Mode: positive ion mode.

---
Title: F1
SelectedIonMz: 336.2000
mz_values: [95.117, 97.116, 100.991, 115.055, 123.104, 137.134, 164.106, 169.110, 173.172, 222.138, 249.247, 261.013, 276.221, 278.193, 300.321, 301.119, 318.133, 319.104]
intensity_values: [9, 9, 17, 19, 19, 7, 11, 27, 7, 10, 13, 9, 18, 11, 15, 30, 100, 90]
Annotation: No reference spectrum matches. No confident formula. By mass alone: 115.055 C9H7+. It comes off at 0.7 min.

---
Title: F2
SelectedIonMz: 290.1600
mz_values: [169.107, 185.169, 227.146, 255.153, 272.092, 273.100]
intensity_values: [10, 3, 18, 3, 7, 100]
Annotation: Composition C13H24NO6+; not identified further. A better scan would help confirm this. Much of the strong signal is not assigned to this ion. It comes off at 2.1 min.

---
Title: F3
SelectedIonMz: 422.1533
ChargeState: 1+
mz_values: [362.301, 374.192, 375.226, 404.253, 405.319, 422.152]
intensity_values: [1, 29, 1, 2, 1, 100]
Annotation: Tentative composition C21H25N3NaO3S+. This ion alone may not settle the call. It comes off at 2.9 min.

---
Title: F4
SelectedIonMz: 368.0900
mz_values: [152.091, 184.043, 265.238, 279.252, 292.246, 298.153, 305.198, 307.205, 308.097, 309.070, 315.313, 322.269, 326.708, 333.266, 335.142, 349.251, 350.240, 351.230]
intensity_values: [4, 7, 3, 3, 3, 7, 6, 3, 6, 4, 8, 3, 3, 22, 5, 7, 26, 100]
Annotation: Composition C16H16F2N3O3S+; not identified further. A better scan would help confirm this. It comes off at 3.2 min.

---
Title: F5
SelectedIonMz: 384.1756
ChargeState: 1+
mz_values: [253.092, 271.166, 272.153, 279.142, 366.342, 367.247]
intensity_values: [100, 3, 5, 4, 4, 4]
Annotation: Ion C21H26N3O2S+, likely [M+H]+ of C21H25N3O2S; structure open. It comes off at 3.8 min.
Assigned peaks: 279.142 C16H23O2S+; 253.092 C16H15NS+•

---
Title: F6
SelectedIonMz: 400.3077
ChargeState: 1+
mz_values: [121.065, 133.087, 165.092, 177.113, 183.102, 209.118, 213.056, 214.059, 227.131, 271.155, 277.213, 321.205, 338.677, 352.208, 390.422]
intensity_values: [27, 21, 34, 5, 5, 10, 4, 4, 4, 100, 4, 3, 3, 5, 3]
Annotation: [M+NH4]+ of C22H38O5; a weak lead is Triton X-45(n=4), CC(C)(C)CC(C)(C)c1ccc(OCCOCCOCCOCCO)cc1 or something close to it. It comes off at 4.0 min.
Assigned peaks: 271.155 C14H23O5+; 209.118 C12H17O3+; 183.102 C10H15O3+; 165.092 C10H13O2+; 121.065 C8H9O+
Candidates for C22H38O5 [M+NH4]+, with the chance of each: Triton X-45(n=4), CC(C)(C)CC(C)(C)c1ccc(OCCOCCOCCOCCO)cc1 42%; CCCCCC(C)(C)c1ccc(OCCOCCOCCOCCO)cc1 4%; something else 54%

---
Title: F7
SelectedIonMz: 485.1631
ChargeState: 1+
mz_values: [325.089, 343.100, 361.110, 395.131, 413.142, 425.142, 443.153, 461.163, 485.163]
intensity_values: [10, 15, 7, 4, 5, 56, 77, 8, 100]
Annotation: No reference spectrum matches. No confident formula. Neutral losses: C2H2O to 443.153, C2H4O2 to 425.142. It comes off at 4.6 min.

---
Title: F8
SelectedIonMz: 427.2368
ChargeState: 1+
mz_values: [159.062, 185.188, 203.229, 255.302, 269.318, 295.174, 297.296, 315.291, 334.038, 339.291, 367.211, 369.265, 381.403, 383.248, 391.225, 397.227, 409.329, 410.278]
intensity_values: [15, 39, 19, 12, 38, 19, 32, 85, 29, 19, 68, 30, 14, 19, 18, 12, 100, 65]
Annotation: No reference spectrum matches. No confident formula. Neutral losses: CH2O to 397.227, CO2 to 383.248. It comes off at 4.9 min.

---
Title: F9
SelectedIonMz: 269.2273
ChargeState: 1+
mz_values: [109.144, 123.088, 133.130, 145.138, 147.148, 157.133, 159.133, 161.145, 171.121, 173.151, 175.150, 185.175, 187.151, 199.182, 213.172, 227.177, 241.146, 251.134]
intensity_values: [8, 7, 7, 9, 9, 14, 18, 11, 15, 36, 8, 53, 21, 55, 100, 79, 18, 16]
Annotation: Tentative composition C20H29+. A better scan would help confirm this. Much of the strong signal is not assigned to this ion. It comes off at 6.7 min.

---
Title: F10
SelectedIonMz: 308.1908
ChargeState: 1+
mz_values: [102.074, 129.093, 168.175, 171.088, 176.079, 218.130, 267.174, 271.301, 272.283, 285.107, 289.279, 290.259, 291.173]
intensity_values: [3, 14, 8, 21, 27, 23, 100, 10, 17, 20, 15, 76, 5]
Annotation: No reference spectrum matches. No confident formula. By mass alone: 168.175 C11H22N+. It comes off at 7.1 min.

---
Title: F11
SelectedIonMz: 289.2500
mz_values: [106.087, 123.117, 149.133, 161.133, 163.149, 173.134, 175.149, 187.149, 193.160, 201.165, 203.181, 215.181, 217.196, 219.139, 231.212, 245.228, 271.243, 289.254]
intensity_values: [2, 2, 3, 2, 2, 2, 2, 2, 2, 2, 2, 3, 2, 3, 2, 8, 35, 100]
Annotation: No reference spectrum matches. No confident formula. By mass alone: 123.117 C9H15+. It comes off at 7.3 min.

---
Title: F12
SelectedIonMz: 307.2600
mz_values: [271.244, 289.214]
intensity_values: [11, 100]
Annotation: Tentative composition C15H35N2O4+. Much of the strong signal is not assigned to this ion. It comes off at 7.3 min.

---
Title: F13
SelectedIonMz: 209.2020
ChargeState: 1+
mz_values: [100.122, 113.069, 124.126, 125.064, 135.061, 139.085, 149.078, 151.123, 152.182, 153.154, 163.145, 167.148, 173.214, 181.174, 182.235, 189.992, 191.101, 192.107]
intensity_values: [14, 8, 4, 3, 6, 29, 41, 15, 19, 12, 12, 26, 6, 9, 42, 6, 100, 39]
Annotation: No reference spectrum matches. No confident formula. By mass alone: 151.123 C9H15N2+. It comes off at 7.6 min.

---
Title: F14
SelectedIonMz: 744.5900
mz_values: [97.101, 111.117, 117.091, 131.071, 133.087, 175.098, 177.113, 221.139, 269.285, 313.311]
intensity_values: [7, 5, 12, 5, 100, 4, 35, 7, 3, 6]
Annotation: Ion C38H82NO12+, likely [M+NH4]+ of C38H78O12; structure open. A better scan would help confirm this. It comes off at 9.7 min.
Assigned peaks: 313.311 C20H41O2+; 221.139 C10H21O5+; 177.113 C8H17O4+; 133.087 C6H13O3+; 131.071 C6H11O3+; 117.091 C6H13O2+; 111.117 C8H15+; 97.101 C7H13+
Candidates for C38H78O12 [M+NH4]+, with the chance of each: CCCCCCCCCCCCCCCCOCCOCCOCCOCCOCCOCCOCCOCCOCCOCCOCCO 43%; something else 57%

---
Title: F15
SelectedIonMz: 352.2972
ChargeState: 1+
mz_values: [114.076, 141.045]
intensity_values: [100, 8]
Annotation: Tentative composition C20H38N3O2+. A better scan would help confirm this. Much of the strong signal is not assigned to this ion. It comes off at 10.1 min.

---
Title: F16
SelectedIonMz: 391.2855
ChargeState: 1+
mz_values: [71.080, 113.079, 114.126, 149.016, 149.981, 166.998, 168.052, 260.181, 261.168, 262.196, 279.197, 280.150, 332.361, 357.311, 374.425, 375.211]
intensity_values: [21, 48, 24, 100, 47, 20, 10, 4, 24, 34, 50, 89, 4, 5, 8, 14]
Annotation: Tentative composition C24H39O4+. Much of the strong signal is not assigned to this ion. It comes off at 11.1 min.

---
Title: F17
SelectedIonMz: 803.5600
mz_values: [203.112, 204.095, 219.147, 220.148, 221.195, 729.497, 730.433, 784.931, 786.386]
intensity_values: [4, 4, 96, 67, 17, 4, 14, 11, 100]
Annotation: Tentative composition C48H73N4O6+. The selected precursor is its M+2 isotope peak. It comes off at 14.3 min.

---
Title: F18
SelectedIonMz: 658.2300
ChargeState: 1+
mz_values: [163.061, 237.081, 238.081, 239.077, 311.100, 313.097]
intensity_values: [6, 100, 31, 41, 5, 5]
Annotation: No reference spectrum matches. Tentative formulas, best first: C34H37NNaO11+ (score 0.09, explains 100%). It comes off at 16.4 min.

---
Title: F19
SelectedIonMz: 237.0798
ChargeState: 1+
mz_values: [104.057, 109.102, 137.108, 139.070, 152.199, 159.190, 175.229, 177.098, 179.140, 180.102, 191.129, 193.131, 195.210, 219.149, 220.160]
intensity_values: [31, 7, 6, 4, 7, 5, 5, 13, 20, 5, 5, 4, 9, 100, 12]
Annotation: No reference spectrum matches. No confident formula. By mass alone: 137.108 C8H13N2+, 109.102 C8H13+. It comes off at 16.5 min.

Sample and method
MS platform: LTQ Velos ETD
Run type: pooled QC
Method: lipidomics LC-MS/MS positive mode
Dataset: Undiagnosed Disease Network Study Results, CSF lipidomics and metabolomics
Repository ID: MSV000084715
